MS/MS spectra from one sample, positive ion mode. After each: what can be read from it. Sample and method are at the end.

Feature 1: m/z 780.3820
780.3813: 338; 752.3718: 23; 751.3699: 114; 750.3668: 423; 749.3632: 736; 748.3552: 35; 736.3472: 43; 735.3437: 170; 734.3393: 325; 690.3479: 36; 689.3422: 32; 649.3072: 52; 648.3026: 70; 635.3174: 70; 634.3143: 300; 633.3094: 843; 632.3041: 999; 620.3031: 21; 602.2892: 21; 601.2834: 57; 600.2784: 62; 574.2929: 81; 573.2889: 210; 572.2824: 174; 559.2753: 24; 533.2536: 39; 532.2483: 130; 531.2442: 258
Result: Neutral losses: CH2O to 750.3668, C2H6O to 734.3393. Formula: undetermined. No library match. RT = 614 s

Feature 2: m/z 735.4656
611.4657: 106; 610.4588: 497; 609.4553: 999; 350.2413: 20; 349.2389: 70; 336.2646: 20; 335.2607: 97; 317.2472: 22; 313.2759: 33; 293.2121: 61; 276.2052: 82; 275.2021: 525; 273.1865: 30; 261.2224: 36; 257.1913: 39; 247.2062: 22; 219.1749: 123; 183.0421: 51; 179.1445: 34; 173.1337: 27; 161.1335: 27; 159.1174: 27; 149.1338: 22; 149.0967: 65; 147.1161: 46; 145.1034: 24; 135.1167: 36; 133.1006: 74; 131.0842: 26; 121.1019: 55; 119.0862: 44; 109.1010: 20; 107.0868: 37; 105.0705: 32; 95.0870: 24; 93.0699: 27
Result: Small ions: 121.1019 C9H13+. Tentative formulas, best first: C41H67O11+ (100% of fragment height). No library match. RT = 617 s

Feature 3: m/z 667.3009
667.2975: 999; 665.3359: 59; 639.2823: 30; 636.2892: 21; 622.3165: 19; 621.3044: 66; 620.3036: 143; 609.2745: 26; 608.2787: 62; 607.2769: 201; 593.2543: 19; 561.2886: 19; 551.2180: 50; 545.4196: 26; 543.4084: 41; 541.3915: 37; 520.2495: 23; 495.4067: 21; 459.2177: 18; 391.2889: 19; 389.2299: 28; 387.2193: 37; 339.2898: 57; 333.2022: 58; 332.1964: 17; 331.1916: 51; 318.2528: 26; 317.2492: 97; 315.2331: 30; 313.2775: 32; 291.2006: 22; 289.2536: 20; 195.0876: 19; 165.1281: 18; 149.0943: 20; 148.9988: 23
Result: Neutral losses: C2H4O2 to 607.2769. Formula: undetermined. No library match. RT = 619 s

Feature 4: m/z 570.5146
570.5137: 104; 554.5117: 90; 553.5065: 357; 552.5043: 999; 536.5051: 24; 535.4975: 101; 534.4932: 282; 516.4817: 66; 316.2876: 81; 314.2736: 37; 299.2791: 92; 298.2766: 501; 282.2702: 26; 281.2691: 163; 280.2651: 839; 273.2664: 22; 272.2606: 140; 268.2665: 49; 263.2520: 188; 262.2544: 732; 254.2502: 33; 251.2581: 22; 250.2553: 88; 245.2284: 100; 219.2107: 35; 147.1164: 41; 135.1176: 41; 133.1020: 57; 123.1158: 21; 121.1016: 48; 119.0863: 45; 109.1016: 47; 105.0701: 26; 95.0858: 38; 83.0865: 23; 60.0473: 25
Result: Composition C34H68NO5+; not identified further. RT = 620 s.
Annotated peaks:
109.1016 C8H13+
119.0863 C9H11+
121.1016 C9H13+
133.1020 C10H13+
135.1176 C10H15+
147.1164 C11H15+
262.2544 C18H32N+
272.2606 C16H34NO2+
280.2651 C18H34NO+
516.4817 C34H62NO2+ (3 H2O lost)
570.5137 precursor

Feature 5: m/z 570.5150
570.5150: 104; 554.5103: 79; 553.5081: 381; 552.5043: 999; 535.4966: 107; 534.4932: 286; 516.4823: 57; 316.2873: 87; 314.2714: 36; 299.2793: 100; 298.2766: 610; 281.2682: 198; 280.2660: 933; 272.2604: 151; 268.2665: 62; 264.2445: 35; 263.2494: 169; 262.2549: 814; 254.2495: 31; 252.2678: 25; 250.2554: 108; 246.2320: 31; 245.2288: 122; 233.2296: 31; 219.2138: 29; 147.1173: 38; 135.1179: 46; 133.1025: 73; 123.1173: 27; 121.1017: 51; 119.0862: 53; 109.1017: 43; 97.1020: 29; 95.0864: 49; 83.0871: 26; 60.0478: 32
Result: Neutral losses: H2O to 552.5043, 2 H2O to 534.4932. Small ions: 121.1017 C9H13+, 119.0862 C9H11+. Formula: undetermined. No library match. RT = 622 s

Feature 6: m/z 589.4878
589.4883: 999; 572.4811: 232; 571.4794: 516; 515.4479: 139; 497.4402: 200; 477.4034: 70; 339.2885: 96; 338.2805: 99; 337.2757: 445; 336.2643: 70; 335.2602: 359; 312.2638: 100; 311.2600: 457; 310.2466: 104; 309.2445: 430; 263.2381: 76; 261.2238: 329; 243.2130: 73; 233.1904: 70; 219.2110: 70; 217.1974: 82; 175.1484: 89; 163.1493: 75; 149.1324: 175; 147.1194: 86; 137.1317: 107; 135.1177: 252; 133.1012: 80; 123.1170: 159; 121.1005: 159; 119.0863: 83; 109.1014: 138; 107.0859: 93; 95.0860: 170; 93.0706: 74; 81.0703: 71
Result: Neutral losses: H2O to 571.4794. Small ions: 163.1493 C12H19+, 149.1324 C11H17+, 135.1177 C10H15+, 133.1012 C10H13+, 123.1170 C9H15+, 109.1014 C8H13+, 107.0859 C8H11+, 95.0860 C7H11+, 93.0706 C7H9+, 81.0703 C6H9+. Formula: undetermined. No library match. RT = 625 s

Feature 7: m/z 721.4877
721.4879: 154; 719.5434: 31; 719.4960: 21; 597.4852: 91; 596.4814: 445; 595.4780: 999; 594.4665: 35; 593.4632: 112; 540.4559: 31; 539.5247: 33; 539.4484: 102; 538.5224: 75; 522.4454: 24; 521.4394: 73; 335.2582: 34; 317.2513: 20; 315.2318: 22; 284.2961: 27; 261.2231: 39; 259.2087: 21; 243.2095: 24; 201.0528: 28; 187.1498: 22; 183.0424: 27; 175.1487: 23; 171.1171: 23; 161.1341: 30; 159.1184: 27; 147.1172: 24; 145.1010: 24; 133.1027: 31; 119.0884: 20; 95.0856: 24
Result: Composition C41H70O8P+; not identified further. RT = 629 s

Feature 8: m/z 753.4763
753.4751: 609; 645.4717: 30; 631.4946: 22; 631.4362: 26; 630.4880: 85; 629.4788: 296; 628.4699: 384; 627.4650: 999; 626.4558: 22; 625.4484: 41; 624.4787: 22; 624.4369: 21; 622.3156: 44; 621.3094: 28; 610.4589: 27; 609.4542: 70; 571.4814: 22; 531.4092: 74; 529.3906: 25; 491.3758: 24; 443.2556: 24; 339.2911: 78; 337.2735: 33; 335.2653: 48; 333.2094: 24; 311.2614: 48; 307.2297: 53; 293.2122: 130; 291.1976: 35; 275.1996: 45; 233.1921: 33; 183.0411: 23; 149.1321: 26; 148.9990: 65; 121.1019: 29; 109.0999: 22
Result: Tentative formulas, best first: C36H69N2O14+ (97% of fragment height). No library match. RT = 629 s

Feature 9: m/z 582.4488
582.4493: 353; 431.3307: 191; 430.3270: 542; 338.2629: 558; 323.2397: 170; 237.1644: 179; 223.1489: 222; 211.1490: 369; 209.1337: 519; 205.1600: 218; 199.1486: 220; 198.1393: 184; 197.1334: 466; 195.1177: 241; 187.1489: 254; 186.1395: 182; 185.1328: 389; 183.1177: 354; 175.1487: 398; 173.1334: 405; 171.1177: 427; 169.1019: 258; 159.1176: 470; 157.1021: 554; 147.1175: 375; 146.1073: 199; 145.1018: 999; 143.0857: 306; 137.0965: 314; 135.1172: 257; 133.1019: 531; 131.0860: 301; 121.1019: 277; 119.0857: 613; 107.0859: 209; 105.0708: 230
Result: Small ions: 145.1018 C11H13+, 143.0857 C11H11+, 135.1172 C10H15+, 133.1019 C10H13+, 131.0860 C10H11+, 121.1019 C9H13+, 119.0857 C9H11+, 107.0859 C8H11+. Tentative formulas, best first: C37H60NO4+ (100% of fragment height). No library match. RT = 632 s

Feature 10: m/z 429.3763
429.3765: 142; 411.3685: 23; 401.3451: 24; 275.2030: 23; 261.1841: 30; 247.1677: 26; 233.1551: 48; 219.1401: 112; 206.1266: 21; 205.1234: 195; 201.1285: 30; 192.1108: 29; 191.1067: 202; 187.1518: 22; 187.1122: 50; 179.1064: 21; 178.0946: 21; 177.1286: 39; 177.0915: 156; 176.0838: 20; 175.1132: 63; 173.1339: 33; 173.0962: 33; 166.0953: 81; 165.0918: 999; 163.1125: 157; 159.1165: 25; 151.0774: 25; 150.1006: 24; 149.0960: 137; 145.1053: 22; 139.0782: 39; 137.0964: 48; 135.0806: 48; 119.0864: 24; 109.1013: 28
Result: Composition C29H49O2+; not identified further. Class: Prenol lipids. This scan alone may not settle the call. RT = 635 s.
Possible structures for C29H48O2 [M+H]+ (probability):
0.30 C=C(C)CCCC(C)CCCC(C)CCCC1(C)CCc2c(C)c(O)c(C)c(C)c2O1
0.03 C=C(C)C(CCC(C)CCCC(C)C)CCC1(C)CCc2c(C)c(O)c(C)c(C)c2O1
0.67 none of these
Annotated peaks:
135.0806 C9H11O+
137.0964 C9H13O+
149.0960 C10H13O+
163.1125 C11H15O+
165.0918 C10H13O2+
177.0915 C11H13O2+
187.1122 C13H15O+
191.1067 C12H15O2+
205.1234 C13H17O2+
233.1551 C15H21O2+ (C14H28 lost)
429.3765 precursor

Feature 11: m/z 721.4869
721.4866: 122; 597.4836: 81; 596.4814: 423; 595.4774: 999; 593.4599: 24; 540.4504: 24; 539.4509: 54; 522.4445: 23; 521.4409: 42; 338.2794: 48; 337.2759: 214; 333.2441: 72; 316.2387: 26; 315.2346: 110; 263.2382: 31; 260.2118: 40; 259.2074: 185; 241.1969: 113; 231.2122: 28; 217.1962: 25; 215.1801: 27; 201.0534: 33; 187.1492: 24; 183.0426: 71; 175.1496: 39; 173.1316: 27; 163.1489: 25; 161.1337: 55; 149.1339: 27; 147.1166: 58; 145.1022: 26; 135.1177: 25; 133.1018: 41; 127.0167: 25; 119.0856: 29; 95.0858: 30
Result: Composition C41H70O8P+; not identified further. RT = 636 s

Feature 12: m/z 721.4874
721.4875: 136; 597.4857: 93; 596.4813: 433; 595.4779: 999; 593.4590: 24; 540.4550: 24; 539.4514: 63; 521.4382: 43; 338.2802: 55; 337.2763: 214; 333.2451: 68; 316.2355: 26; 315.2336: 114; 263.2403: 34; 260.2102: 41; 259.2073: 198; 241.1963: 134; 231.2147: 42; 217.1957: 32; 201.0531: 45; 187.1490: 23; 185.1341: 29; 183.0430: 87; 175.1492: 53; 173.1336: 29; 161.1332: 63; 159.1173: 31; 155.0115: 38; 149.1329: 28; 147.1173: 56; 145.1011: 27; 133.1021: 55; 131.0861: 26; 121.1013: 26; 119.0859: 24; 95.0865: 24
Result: Composition C41H70O8P+; not identified further. Class: Glycerophospholipids. RT = 638 s.
Annotated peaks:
133.1021 C10H13+
147.1173 C11H15+
161.1332 C12H17+
175.1492 C13H19+
241.1963 C18H25+
259.2073 C18H27O+
315.2336 C21H31O2+
333.2451 C21H33O3+
337.2763 C21H37O3+
721.4875 precursor

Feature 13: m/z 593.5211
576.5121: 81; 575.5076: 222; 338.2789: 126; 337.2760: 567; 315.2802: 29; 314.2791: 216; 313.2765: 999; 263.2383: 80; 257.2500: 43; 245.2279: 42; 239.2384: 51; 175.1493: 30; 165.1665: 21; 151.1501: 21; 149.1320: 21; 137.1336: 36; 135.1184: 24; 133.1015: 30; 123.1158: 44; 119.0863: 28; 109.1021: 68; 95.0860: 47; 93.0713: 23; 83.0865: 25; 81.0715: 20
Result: Composition C37H69O5+; not identified further. RT = 638 s

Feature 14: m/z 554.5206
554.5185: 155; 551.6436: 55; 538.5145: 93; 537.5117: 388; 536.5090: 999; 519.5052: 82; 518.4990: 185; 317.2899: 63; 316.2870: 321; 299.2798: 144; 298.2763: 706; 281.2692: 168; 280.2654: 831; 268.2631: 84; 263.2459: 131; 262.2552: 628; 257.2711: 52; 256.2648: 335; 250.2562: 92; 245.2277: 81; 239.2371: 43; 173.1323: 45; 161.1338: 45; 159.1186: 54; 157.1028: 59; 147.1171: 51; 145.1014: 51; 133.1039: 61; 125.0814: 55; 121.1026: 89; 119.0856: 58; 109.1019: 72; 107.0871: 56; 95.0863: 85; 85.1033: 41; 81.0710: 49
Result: Composition C34H68NO4+; not identified further. Class: Sphingolipids. RT = 641 s.
Annotated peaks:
81.0710 C6H9+
95.0863 C7H11+
109.1019 C8H13+
119.0856 C9H11+
145.1014 C11H13+
147.1171 C11H15+
161.1338 C12H17+
173.1323 C13H17+
239.2371 C16H31O+
245.2277 C18H29+
256.2648 C16H34NO+
268.2631 C17H34NO+
280.2654 C18H34NO+
298.2763 C18H36NO2+
316.2870 C18H38NO3+
554.5185 precursor

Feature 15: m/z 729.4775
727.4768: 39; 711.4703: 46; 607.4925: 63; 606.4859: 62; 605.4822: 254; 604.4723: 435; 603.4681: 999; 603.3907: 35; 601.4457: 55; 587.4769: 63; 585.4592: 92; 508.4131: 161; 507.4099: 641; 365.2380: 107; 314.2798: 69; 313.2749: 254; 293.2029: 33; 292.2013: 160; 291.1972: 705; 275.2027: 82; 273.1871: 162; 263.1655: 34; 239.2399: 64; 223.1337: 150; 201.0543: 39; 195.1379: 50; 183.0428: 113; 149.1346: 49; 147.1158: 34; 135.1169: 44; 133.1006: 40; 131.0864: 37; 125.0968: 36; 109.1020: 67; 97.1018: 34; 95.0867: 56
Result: Small ions: 109.1020 C8H13+, 95.0867 C7H11+. Formula: undetermined. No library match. RT = 643 s

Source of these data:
Source given for the study: food metagenome
Instrument: maXis
Study design: Untargeted LC-MS/MS foodomics survey of many different foods (plants, meats, fish, teas, nuts) extracted with ethanol. Each sample is a different food item, so the design is a catalogue of food types rather than an intervention.
Run details: method: C18 RP-UHPLC, positive mode, Bruker maXis Impact; material: Garden Broccoli from heirloom seeds; extract: ethanol; setting: food; food type: Broccoli_raw
Study: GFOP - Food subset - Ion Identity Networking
